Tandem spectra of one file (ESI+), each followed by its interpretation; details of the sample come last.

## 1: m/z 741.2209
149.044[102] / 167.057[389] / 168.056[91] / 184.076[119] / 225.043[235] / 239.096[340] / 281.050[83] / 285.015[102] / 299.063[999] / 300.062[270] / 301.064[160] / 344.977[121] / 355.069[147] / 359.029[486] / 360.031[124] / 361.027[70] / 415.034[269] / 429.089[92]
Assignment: Reads as siloxane background ion. It comes off at 15.4 min.

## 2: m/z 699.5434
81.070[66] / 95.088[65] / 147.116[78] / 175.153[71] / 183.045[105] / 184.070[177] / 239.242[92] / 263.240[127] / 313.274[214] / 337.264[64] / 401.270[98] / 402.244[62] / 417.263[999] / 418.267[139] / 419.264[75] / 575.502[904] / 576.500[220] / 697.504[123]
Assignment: A weak lead: SM 34:3;O2, C39H75N2O6P, [M+H]+. It comes off at 15.5 min.

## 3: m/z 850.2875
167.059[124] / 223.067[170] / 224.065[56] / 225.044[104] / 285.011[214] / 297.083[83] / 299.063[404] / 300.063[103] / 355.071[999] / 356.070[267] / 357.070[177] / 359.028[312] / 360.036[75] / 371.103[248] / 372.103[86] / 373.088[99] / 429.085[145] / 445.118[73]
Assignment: Reads as siloxane background ion. It comes off at 16.2 min.

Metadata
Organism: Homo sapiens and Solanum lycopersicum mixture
Acquired on: maXis
Study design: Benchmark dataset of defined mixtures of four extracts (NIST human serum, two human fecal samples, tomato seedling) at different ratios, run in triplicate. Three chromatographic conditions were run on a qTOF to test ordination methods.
Sample metadata: extract: 70/30 methanol/water, SPE Oasis HLB; serum percent: 50; material: mixture of human serum (NIST SRM 1950), human fecal extracts and tomato seedling extract
Data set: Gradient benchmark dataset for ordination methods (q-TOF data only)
